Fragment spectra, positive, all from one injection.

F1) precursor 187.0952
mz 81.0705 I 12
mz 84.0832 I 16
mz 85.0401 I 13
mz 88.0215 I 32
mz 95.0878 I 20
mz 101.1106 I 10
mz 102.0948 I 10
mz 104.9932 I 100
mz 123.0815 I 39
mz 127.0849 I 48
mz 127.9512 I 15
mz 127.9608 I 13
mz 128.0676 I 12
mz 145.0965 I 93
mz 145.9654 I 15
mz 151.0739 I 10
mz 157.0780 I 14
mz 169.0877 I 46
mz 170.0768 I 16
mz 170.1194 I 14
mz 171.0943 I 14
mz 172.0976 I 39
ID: Tentative composition C9H15O4+. This spectrum alone may not be enough to confirm it. It comes off at 9 s.

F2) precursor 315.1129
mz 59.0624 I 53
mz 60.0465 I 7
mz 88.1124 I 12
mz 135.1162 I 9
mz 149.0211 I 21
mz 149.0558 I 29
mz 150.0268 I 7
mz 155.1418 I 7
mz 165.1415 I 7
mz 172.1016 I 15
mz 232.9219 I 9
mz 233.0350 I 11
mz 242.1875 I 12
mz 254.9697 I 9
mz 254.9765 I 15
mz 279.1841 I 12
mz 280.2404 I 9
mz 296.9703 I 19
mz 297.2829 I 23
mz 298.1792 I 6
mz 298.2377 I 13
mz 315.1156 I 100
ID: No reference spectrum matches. No formula scored well. Fragments with one fitting formula: 135.1162 C10H15+, 88.1124 C5H14N+. It comes off at 33 s.

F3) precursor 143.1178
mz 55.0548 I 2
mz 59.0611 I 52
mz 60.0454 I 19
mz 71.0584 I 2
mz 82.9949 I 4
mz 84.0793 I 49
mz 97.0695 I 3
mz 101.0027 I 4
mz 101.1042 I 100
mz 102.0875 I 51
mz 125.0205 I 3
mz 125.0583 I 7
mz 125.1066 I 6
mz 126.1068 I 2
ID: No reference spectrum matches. No formula scored well. Fragments with one fitting formula: 60.0454 C2H6NO+, 59.0611 C2H7N2+. It comes off at 8 s.

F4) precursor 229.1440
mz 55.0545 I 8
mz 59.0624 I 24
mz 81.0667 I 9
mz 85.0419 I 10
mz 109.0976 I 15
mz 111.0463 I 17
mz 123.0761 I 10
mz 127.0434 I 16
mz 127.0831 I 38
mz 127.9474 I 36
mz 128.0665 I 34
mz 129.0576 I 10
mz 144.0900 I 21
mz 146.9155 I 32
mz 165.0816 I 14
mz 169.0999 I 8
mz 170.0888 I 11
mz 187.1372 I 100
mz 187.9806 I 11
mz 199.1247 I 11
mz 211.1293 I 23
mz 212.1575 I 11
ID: Tentative composition C12H21O4+. This spectrum alone may not be enough to confirm it. Some main peaks are unassigned, so the spectrum may be mixed. It comes off at 5 s.

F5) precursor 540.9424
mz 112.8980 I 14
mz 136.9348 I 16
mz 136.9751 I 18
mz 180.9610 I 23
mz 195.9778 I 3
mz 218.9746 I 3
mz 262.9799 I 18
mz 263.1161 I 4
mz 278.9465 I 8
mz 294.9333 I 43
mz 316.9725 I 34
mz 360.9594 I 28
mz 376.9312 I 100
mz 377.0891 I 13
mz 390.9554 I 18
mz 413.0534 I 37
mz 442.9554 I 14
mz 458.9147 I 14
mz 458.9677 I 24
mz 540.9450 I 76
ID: Reads as inorganic or metal-containing ion. It comes off at 29 s.

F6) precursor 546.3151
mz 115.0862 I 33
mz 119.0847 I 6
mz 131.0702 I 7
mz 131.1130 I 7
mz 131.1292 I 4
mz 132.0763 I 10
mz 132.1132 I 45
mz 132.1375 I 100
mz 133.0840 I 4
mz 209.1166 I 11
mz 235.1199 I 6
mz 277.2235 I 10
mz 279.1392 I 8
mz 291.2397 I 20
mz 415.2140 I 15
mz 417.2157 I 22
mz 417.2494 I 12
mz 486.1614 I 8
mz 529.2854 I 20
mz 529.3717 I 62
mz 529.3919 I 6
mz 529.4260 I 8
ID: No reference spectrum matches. No formula scored well. Fragments with one fitting formula: 132.1375 C7H18NO+, 132.1132 C5H14N3O+, 115.0862 C5H11N2O+. It comes off at 44 s.

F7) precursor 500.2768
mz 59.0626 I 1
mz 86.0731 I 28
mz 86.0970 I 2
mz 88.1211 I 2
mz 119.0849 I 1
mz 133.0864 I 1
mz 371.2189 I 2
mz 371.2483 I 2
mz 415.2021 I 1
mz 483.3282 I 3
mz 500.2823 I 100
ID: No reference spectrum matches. Formula candidates: C25H43NO7P+ (76% of fragment height). Fragments with one fitting formula: 86.0970 C5H12N+. It comes off at 43 s.

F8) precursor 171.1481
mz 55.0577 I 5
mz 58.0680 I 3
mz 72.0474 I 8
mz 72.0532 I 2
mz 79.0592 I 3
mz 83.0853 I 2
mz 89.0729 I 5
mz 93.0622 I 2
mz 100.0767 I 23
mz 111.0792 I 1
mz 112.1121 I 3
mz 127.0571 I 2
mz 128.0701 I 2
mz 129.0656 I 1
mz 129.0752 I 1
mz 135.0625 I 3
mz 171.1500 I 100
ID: Ion C9H19N2O+, likely [M+H]+ of C9H18N2O; structure open. This scan alone may not settle the call. It comes off at 35 s.
Peaks:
  171.1500 C9H19N2O+ precursor
  112.1121 C7H14N+ (C2H5NO lost)
  100.0767 C5H10NO+ (C4H9N lost)
  83.0853 C6H11+ (C3H8N2O lost)

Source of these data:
Organism: Homo sapiens
Run details: treatment: BSA-oleate; medium: delipidated serum DMEM; dose: 200 µM oleate for 24 h; strain: HuH-7_Lok; material: HuH-7_Lok liver cell line cells; genotype: TM6SF2 knockdown (shRNA)
Title: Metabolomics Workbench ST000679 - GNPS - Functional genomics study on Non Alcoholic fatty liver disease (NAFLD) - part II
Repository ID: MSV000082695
